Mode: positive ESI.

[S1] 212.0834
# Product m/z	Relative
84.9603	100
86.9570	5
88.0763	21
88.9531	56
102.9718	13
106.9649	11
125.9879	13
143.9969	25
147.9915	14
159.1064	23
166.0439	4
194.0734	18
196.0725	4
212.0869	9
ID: Likely formula C11H14ClNO ([M+H]+, ion C11H15ClNO+). Much of the strong signal is not assigned to this ion. RT = 69 s

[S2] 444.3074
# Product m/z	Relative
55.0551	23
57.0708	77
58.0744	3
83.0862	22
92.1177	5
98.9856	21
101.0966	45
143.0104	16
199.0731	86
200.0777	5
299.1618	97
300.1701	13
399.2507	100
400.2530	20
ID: Likely formula C20H43O7P ([M+NH4]+, ion C20H47NO7P+). RT = 718 s.
Peaks:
- 55.0551: C4H7+
- 57.0708: C4H9+
- 83.0862: C6H11+
- 98.9856: H4O4P+
- 101.0966: C6H13O+
- 143.0104: C2H8O5P+
- 199.0731: C6H16O5P+
- 299.1618: C12H28O6P+
- 399.2507: C18H40O7P+

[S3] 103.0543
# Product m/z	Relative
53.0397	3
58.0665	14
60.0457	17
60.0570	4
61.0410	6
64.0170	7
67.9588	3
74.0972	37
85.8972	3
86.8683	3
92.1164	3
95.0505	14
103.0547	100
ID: Ion formula probably C8H7+. This spectrum alone may not be enough to confirm it. RT = 271 s

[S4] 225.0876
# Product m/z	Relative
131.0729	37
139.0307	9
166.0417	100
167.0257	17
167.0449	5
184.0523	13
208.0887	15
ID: No confident match or formula. RT = 271 s

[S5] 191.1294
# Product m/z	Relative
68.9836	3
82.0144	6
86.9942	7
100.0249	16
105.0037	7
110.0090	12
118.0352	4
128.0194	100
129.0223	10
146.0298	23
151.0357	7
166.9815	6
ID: Ion formula probably C9H19O4+. This ion alone may not settle the call. Much of the strong signal is not assigned to this ion. RT = 271 s

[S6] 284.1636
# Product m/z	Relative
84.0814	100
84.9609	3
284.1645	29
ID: Ion formula probably C18H22NO2+. RT = 406 s.
Peaks:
- 84.0814: C5H10N+
- 284.1645: C18H22NO2+ (precursor)
Ranked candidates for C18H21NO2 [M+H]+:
- HDMP-28, COC(=O)C(c1ccc2ccccc2c1)C1CCCCN1: 0.43
- other: 0.57

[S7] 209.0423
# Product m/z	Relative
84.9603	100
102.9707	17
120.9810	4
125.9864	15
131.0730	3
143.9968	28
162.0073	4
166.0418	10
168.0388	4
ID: Reads as inorganic or metal-containing ion. RT = 272 s

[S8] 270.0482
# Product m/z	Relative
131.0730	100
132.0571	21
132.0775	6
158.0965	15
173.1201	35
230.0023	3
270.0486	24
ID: Ranked ion formulas (unconfirmed): C12H17BrNO+, score 0.18. RT = 292 s

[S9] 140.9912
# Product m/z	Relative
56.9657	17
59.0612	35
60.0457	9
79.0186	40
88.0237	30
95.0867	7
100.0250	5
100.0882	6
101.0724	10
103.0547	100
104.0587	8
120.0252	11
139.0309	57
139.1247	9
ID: No confident match or formula. RT = 272 s

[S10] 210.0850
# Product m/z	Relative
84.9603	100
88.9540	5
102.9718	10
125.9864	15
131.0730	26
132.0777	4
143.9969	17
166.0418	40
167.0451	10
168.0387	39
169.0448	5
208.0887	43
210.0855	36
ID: Ion formula probably C7H13N3NaO3+. This ion alone may not settle the call. Much of the strong signal is not assigned to this ion. RT = 269 s

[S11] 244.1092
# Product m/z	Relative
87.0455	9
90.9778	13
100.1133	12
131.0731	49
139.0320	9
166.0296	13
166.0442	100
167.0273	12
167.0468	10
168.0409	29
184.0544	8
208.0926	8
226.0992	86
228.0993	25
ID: Ion formula probably C12H19ClNO2+. This ion alone may not settle the call. Much of the strong signal is not assigned to this ion. RT = 261 s

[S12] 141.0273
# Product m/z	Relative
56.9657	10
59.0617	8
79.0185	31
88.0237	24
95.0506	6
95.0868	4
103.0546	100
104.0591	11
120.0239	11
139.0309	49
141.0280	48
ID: By mass alone: 95.0506 C6H7O+. RT = 270 s

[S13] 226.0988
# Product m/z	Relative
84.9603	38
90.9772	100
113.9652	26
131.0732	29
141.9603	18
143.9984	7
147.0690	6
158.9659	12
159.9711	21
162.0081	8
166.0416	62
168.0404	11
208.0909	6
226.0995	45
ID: Likely formula C12H16ClNO ([M+H]+, ion C12H17ClNO+). Much of the strong signal is not assigned to this ion. RT = 413 s

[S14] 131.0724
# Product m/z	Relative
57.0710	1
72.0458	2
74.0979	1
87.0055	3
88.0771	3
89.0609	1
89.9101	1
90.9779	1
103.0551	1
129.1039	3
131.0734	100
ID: By mass alone: 103.0551 C8H7+, 89.0609 C4H9O2+, 57.0710 C4H9+. Possible markers: 89.0609 (polyethylene glycol unit). RT = 268 s

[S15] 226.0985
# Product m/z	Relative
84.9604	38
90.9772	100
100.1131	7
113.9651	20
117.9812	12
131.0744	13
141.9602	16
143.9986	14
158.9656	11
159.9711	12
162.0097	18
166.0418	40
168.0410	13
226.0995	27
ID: Likely formula C12H16ClNO ([M+H]+, ion C12H17ClNO+). Much of the strong signal is not assigned to this ion. RT = 459 s

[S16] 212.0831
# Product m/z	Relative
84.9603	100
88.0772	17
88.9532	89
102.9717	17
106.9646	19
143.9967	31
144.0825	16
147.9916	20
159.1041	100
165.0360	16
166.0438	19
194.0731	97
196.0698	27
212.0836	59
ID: Likely formula C11H14ClNO ([M+H]+, ion C11H15ClNO+). RT = 230 s

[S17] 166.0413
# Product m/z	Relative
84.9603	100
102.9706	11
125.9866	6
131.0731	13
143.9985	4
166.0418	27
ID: Probably not a sample metabolite as such: calcium adduct ion, CaC6H10N2O+. RT = 274 s

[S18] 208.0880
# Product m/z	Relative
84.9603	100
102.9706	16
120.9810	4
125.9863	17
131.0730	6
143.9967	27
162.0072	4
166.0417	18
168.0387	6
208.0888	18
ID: Ion formula C12H15ClN+; adduct and structure open. This ion alone may not settle the call. Much of the strong signal is not assigned to this ion. RT = 268 s

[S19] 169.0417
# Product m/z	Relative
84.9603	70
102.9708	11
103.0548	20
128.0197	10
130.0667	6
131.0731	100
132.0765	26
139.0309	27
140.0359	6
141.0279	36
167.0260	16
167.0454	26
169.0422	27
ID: Precursor loses CH2O to 139.0309. By mass alone: 103.0548 C8H7+. RT = 270 s

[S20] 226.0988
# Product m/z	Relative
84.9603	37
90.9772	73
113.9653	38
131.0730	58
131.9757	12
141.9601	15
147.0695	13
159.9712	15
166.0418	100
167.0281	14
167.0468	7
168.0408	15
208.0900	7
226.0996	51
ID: Likely formula C12H16ClNO ([M+H]+, ion C12H17ClNO+). RT = 372 s

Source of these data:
Organism listed for the study: Law enforcement seizures, Powder
Study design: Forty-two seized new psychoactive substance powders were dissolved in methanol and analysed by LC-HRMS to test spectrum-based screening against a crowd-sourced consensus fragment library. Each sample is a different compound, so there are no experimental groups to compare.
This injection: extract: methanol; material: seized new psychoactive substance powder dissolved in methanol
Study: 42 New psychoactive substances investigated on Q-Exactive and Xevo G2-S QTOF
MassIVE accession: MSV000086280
